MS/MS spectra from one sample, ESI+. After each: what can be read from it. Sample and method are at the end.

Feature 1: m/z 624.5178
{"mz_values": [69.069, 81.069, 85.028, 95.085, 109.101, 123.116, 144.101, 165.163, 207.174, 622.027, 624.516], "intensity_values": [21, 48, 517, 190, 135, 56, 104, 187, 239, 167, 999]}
Ranked ion formulas (unconfirmed): C37H70NO6+ (score 0.58, explains 83%). If C37H70NO6+: fragments: 207.174 C14H23O+, 165.163 C12H21+, 123.116 C9H15+, 109.101 C8H13+, 95.085 C7H11+, 85.028 C4H5O2+, 69.069 C5H9+. It comes off at 20.5 min.

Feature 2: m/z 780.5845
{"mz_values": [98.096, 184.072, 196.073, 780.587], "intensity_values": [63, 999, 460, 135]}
Ion formula probably C45H83NO7P+. It comes off at 20.5 min.
Peak formulas, by exact mass: 98.096 = C6H12N+; 196.073 = C6H15NO4P+; 780.587 = precursor

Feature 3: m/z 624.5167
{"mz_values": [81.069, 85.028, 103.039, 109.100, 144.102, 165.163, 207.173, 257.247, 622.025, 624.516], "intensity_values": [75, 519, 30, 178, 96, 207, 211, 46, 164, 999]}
Low-mass fragments fit 165.163 C12H21+, 109.100 C8H13+, 103.039 C4H7O3+, 85.028 C4H5O2+, 81.069 C6H9+. Ranked ion formulas (unconfirmed): C37H70NO6+ (score 0.42, explains 88%). It comes off at 20.6 min.

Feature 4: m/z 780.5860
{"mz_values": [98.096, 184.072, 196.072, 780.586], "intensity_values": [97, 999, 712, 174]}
Ion formula probably C45H83NO7P+. It comes off at 20.7 min.
Peak formulas, by exact mass: 98.096 = C6H12N+; 196.072 = C6H15NO4P+; 780.586 = precursor

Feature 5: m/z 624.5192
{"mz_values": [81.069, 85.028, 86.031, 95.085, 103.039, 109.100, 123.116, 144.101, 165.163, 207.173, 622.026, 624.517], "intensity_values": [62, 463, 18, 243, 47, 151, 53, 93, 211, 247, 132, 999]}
Ranked ion formulas (unconfirmed): C37H70NO6+ (score 0.71, explains 88%). If C37H70NO6+: fragments: 207.173 C14H23O+, 165.163 C12H21+, 123.116 C9H15+, 109.100 C8H13+, 103.039 C4H7O3+, 95.085 C7H11+, 85.028 C4H5O2+, 81.069 C6H9+. It comes off at 20.5 min.

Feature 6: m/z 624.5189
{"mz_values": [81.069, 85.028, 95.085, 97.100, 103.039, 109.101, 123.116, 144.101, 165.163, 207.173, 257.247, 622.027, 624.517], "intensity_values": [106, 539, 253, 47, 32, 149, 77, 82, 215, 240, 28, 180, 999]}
Ranked ion formulas (unconfirmed): C37H70NO6+ (score 0.71, explains 90%). If C37H70NO6+: peaks explained: 257.247 C16H33O2+, 207.173 C14H23O+, 165.163 C12H21+, 123.116 C9H15+, 109.101 C8H13+, 103.039 C4H7O3+, 97.100 C7H13+, 95.085 C7H11+, 85.028 C4H5O2+, 81.069 C6H9+. It comes off at 20.6 min.

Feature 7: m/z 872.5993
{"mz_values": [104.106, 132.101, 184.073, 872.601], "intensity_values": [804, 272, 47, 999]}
Ion formula probably C54H82NO8+. It comes off at 20.5 min.
Peak formulas, by exact mass: 104.106 = C5H14NO+; 132.101 = C6H14NO2+; 872.601 = precursor

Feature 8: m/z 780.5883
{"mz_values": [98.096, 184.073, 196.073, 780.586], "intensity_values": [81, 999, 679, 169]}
Ion formula probably C45H83NO7P+. It comes off at 20.6 min.
Peak formulas, by exact mass: 98.096 = C6H12N+; 196.073 = C6H15NO4P+; 780.586 = precursor

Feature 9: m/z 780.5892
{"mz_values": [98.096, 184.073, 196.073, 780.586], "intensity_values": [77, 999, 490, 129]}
Ion formula probably C45H83NO7P+. It comes off at 20.5 min.
Peak formulas, by exact mass: 98.096 = C6H12N+; 196.073 = C6H15NO4P+; 780.586 = precursor

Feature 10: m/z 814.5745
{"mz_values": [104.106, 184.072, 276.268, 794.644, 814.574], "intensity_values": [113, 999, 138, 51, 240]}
Ion formula probably C46H82NNaO7P+. This scan alone may not settle the call. It comes off at 20.6 min.
Peak formulas, by exact mass: 104.106 = C5H14NO+; 276.268 = C19H34N+; 814.574 = precursor

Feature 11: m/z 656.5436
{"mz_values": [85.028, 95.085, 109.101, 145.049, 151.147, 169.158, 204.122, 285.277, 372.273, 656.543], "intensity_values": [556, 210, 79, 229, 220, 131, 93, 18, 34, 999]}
Low-mass fragments fit 151.147 C11H19+, 109.101 C8H13+, 95.085 C7H11+, 85.028 C4H5O2+. It comes off at 20.6 min.

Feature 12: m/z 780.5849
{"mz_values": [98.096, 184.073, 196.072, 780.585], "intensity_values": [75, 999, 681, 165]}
Ion formula probably C45H83NO7P+. It comes off at 20.6 min.
Peak formulas, by exact mass: 98.096 = C6H12N+; 196.072 = C6H15NO4P+; 780.585 = precursor

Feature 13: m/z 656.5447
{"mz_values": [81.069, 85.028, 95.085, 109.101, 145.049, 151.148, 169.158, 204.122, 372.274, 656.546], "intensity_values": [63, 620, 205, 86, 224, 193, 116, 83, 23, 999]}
Low-mass fragments fit 151.148 C11H19+, 109.101 C8H13+, 95.085 C7H11+, 85.028 C4H5O2+, 81.069 C6H9+. It comes off at 20.4 min.

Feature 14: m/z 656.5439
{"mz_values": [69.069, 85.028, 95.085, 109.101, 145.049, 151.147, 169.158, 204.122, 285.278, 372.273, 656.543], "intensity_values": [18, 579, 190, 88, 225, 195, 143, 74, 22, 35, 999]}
Low-mass fragments fit 151.147 C11H19+, 109.101 C8H13+, 95.085 C7H11+, 85.028 C4H5O2+. It comes off at 20.6 min.

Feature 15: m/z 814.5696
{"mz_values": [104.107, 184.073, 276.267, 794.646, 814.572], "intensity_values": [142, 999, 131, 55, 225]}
Ion formula probably C46H82NNaO7P+. This scan alone may not settle the call. It comes off at 20.6 min.
Peak formulas, by exact mass: 104.107 = C5H14NO+; 814.572 = precursor

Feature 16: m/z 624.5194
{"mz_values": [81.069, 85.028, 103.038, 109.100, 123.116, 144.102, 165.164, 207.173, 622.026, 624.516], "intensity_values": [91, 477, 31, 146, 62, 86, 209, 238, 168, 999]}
Ranked ion formulas (unconfirmed): C37H70NO6+ (score 0.74, explains 83%). If C37H70NO6+: main product ions: 207.173 C14H23O+, 165.164 C12H21+, 123.116 C9H15+, 109.100 C8H13+, 85.028 C4H5O2+, 81.069 C6H9+. It comes off at 20.6 min.

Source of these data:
Species: Orbicella faveolata
Acquired on: impact II
Preparation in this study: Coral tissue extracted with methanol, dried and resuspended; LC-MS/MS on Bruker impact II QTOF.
Sample metadata: material: coral tissue extract; time: Fall; health: healthy (SCTLD absent); setting: ECA
Title: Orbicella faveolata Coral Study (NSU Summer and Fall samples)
